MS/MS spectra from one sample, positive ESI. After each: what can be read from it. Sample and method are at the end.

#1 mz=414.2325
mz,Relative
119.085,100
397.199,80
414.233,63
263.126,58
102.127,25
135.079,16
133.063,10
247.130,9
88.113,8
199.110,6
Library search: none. No confident formula. Small ions: 119.085 C9H11+, 102.127 C6H16N+, 88.113 C5H14N+. It comes off at 61 s.

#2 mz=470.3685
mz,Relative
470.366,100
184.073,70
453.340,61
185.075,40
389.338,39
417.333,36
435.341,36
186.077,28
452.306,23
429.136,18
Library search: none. No confident formula. Neutral losses: NH3 to 453.340. It comes off at 62 s.

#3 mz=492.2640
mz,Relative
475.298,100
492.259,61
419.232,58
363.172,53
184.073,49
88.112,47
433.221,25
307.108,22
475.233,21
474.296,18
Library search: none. No confident formula. Small ions: 88.112 C5H14N+. It comes off at 62 s.

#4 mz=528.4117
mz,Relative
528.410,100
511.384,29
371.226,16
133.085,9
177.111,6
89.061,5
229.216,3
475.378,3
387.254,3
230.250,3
[M+NH4]+ of C26H54O9; a weak lead is CCCCCCCCCCOCCOCCOCCOCCOCCOCCOCCOCCO or something close to it. Estimated probability 0.53. It comes off at 62 s.
Peak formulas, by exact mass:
  133.085 C6H13O3+
  177.111 C8H17O4+
  229.216 C14H29O2+
  371.226 C16H35O9+
  511.384 C26H55O9+ (loss of NH3)
  528.410 C26H58NO9+ (precursor)
Structure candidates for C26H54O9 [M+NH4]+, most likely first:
  CCCCCCCCCCOCCOCCOCCOCCOCCOCCOCCOCCO, p=53%
  CC(C)CCCCCCCOCCOCCOCCOCCOCCOCCOCCOCCO, p=4%
  CCCCCC(CCC)COCCOCCOCCOCCOCCOCCOCCOCCO, p=4%
  none of these, p=39%

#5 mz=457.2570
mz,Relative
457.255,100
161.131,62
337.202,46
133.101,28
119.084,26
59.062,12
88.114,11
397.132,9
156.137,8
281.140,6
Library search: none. No confident formula. Small ions: 133.101 C10H13+. It comes off at 64 s.

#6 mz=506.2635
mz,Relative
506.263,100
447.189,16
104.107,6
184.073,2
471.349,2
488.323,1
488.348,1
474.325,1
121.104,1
Probably LPC 14:0, C22H46NO7P, as [M+K]+. Estimated probability 0.89. It comes off at 64 s.
Peak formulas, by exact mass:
  104.107 C5H14NO+
  447.189 C19H37KO7P+ (loss of C3H9N)
  506.263 C22H46KNO7P+ (precursor)

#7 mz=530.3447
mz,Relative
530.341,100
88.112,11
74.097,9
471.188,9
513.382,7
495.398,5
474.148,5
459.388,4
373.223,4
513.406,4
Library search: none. No confident formula. Small ions: 88.112 C5H14N+. It comes off at 64 s.

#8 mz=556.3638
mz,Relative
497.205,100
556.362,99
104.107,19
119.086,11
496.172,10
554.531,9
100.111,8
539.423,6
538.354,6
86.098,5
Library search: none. No confident formula. Small ions: 119.086 C9H11+, 104.107 C5H14NO+, 100.111 C6H14N+. Often a marker: 104.107 (choline); isomers are possible. It comes off at 64 s.

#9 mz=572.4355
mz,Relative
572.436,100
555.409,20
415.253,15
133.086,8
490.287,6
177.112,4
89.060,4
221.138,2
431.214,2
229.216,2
[M+NH4]+ of C28H58O10; a weak lead is CCCCCCCCCCOCCOCCOCCOCCOCCOCCOCCOCCOCCO or something close to it. Estimated probability 0.51. It comes off at 65 s.
Peak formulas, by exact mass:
  89.060 C4H9O2+
  133.086 C6H13O3+
  177.112 C8H17O4+
  221.138 C10H21O5+
  229.216 C14H29O2+
  415.253 C18H39O10+
  555.409 C28H59O10+ (loss of NH3)
  572.436 C28H62NO10+ (precursor)
Structure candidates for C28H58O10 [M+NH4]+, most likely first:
  CCCCCCCCCCOCCOCCOCCOCCOCCOCCOCCOCCOCCO, p=51%
  CC(C)CCCCCCCOCCOCCOCCOCCOCCOCCOCCOCCOCCO, p=6%
  none of these, p=43%

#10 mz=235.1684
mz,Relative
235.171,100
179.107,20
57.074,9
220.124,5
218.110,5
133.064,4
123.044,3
[M+H]+ of C15H22O2; a weak lead is 3,5-Ditert-butyl-4-hydroxybenzaldehyde, CC(C)(C)c1cc(C=O)cc(C(C)(C)C)c1O or something close to it. Estimated probability 0.62. It comes off at 66 s.
Peak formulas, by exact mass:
  123.044 C7H7O2+
  133.064 C9H9O+
  179.107 C11H15O2+ (loss of C4H8)
  235.171 C15H23O2+ (precursor)
Structure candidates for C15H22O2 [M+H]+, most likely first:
  3,5-Ditert-butyl-4-hydroxybenzaldehyde, CC(C)(C)c1cc(C=O)cc(C(C)(C)C)c1O, p=37%
  3,5-Di-tert-butylsalicylaldehyde, CC(C)(C)c1cc(C=O)c(O)c(C(C)(C)C)c1, p=11%
  none of these, p=52%

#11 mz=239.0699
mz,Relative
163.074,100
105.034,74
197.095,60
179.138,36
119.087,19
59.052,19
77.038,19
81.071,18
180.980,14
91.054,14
Ion formula probably C15H11O3+. This spectrum alone may not be enough to confirm it. It comes off at 66 s.

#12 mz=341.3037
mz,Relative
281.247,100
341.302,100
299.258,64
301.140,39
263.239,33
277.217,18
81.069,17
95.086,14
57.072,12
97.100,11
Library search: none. No confident formula. Neutral losses: C3H6 to 299.258. Small ions: 97.100 C7H13+, 95.086 C7H11+, 81.069 C6H9+. It comes off at 66 s.

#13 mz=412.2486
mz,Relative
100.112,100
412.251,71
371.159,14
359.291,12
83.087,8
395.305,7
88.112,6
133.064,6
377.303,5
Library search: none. Candidate ion formulas, none certain: C25H34NO4+, score 0.46. Small ions: 100.112 C6H14N+, 88.112 C5H14N+. It comes off at 67 s.

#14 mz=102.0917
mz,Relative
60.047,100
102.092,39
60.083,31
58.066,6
Ion formula probably C5H12NO+. It comes off at 68 s.

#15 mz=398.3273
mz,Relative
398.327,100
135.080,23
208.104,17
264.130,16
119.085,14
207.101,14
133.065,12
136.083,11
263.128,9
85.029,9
Ion formula probably C23H44NO4+. Estimated probability 0.57. It comes off at 69 s.
Peak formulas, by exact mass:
  85.029 C4H5O2+
  119.085 C9H11+
  133.065 C9H9O+
  135.080 C9H11O+
  207.101 C12H15O3+
  398.327 C23H44NO4+ (precursor)

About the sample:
Sample origin: Homo sapiens
Preparation in this study: Serum lipid extraction.
Method: LC-QTOF positive mode
Material: serum
Clinical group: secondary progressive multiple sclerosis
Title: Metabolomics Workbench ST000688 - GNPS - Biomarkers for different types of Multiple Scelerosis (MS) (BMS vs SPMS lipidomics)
